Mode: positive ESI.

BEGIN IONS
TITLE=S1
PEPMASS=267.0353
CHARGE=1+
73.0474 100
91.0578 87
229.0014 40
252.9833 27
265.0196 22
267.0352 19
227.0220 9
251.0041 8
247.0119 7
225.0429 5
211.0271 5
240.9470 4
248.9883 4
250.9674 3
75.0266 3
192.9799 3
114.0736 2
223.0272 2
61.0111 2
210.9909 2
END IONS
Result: Reads as metal adduct ion. This scan alone may not settle the call. Retention time: 10 s.

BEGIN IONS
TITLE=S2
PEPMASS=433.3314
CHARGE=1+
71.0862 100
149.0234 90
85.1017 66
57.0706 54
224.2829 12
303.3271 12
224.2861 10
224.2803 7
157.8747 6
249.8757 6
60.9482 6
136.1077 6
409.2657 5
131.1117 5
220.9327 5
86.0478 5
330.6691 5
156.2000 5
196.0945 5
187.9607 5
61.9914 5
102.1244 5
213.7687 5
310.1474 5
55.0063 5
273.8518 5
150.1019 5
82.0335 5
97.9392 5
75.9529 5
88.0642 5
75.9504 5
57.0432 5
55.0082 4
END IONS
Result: Likely formula C27H44O4 ([M+H]+, ion C27H45O4+). Class: Benzene and substituted derivatives. This scan alone may not settle the call. Retention time: 15 s.
Candidates for C27H44O4 [M+H]+, with the chance of each: CC(C)CCCCCCCOC(=O)c1ccccc1C(=O)OCCCCCCC(C)C 0.12 | 2-O-decyl 1-O-nonyl benzene-1,2-dicarboxylate, CCCCCCCCCCOC(=O)c1ccccc1C(=O)OCCCCCCCCC 0.08 | none of these 0.80

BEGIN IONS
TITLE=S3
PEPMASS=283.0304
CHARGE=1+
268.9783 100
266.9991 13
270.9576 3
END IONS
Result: Reads as inorganic or metal-containing ion. Retention time: 3 s.

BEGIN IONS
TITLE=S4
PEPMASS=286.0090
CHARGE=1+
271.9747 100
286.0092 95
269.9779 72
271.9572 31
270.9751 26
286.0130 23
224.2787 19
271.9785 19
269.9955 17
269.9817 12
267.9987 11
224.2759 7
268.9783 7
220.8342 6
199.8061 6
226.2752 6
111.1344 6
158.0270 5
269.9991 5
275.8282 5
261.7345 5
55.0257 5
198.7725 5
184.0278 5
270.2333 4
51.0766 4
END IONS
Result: Reads as inorganic or metal-containing ion. Retention time: 12 s.

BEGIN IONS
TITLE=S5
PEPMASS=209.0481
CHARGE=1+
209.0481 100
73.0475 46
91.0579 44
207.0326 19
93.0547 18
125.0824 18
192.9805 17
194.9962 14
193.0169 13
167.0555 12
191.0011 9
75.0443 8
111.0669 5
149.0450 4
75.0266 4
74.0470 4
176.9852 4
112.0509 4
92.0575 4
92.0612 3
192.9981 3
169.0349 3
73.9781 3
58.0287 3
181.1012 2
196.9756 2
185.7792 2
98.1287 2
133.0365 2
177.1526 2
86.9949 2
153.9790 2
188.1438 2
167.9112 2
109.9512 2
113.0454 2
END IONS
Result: Reads as metal adduct ion. Retention time: 17 s.

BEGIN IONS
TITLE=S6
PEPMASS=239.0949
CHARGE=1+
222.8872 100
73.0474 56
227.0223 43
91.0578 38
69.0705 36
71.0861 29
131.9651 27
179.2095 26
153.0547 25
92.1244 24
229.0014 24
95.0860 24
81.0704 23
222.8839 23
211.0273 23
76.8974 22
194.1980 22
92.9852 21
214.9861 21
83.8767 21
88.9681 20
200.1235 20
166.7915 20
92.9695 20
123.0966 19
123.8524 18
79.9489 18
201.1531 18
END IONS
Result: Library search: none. Formula: undetermined. Fragments with one fitting formula: 95.0860 C7H11+, 81.0704 C6H9+. Retention time: 5 s.

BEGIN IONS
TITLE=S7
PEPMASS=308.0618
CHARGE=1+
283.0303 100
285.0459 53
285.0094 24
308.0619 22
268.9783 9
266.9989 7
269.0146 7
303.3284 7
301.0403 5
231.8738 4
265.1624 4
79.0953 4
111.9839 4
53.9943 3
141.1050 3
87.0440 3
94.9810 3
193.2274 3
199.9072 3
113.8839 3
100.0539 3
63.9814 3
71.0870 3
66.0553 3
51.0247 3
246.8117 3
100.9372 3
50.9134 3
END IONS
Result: Reads as metal adduct ion. Retention time: 8 s.

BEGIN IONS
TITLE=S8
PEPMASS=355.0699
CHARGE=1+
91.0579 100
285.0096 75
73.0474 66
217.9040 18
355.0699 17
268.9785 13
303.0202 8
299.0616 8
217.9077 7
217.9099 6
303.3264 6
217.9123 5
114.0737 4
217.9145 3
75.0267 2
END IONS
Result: Reads as siloxane background ion. Retention time: 15 s.

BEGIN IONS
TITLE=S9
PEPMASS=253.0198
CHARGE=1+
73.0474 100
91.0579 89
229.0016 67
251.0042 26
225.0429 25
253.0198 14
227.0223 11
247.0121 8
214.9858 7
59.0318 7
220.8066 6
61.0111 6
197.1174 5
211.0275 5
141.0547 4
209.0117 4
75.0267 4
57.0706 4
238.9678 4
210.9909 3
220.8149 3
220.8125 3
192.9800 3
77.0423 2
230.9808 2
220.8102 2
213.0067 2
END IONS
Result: Probably not a sample metabolite as such: iron adduct ion, FeC7H17O4S+. Retention time: 13 s.

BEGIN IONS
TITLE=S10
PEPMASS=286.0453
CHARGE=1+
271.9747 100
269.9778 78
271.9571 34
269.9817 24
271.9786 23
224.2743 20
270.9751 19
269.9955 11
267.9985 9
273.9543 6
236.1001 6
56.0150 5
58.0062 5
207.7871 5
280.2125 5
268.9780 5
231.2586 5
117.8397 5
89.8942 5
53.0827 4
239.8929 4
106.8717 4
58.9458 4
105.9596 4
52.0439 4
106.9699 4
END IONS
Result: Reads as inorganic or metal-containing ion. Retention time: 9 s.

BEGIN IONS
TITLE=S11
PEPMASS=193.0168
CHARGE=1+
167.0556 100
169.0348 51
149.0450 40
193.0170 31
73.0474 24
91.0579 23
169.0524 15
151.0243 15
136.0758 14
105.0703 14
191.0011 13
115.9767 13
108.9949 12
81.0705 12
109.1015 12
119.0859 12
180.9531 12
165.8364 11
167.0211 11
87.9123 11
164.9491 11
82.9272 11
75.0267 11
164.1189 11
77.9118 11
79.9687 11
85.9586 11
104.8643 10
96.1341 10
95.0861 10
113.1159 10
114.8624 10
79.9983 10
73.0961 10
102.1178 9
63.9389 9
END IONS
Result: Reads as siloxane background ion. This scan alone may not settle the call. Retention time: 15 s.

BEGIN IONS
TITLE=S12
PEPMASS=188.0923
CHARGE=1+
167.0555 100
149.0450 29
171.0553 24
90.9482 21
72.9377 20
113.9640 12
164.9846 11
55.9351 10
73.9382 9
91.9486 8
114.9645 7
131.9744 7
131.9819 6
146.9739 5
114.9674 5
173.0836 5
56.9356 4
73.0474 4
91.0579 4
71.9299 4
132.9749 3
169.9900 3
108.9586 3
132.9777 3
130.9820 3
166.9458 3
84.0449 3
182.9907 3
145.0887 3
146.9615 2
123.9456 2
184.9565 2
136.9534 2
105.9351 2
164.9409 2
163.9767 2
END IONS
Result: Probably not a sample metabolite as such: magnesium adduct ion, MgC7H17N2Cl+. Retention time: 19 s.

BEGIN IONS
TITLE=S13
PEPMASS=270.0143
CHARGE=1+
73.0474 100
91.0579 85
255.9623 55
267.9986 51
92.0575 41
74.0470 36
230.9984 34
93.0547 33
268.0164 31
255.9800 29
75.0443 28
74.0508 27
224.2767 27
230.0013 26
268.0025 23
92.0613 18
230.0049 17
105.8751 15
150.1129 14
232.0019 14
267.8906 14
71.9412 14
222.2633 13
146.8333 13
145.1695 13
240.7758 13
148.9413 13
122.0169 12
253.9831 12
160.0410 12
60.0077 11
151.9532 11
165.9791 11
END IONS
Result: Reads as siloxane background ion. This scan alone may not settle the call. Retention time: 17 s.

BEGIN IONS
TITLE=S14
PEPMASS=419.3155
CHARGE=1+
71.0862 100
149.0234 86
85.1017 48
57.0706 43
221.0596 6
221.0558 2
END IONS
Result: Likely formula C26H42O4 ([M+H]+, ion C26H43O4+). Class: Benzene and substituted derivatives. Retention time: 11 s.
Candidates for C26H42O4 [M+H]+, with the chance of each: Diisononyl phthalate, CC(C)CCCCCCOC(=O)c1ccccc1C(=O)OCCCCCCC(C)C 0.30 | Bis(3,5,5-trimethylhexyl) phthalate, CC(CCOC(=O)c1ccccc1C(=O)OCCC(C)CC(C)(C)C)CC(C)(C)C 0.05 | bis(2,4-dimethylheptyl) benzene-1,2-dicarboxylate, CCCC(C)CC(C)COC(=O)c1ccccc1C(=O)OCC(C)CC(C)CCC 0.03 | none of these 0.62

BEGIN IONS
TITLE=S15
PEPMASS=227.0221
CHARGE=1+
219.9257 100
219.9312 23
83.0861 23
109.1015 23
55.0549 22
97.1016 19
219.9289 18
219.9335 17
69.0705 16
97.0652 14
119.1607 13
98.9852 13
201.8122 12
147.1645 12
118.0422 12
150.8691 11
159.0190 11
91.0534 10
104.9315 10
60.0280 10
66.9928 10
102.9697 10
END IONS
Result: Reads as siloxane background ion. This scan alone may not settle the call. Retention time: 8 s.

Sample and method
Acquired on: Q Exactive HF
Preparation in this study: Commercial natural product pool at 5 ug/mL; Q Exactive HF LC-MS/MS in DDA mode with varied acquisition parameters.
Material: commercial natural products pool
Dose: 5 ug/mL
Method: DDA, MS2 resolution 120K
Dataset: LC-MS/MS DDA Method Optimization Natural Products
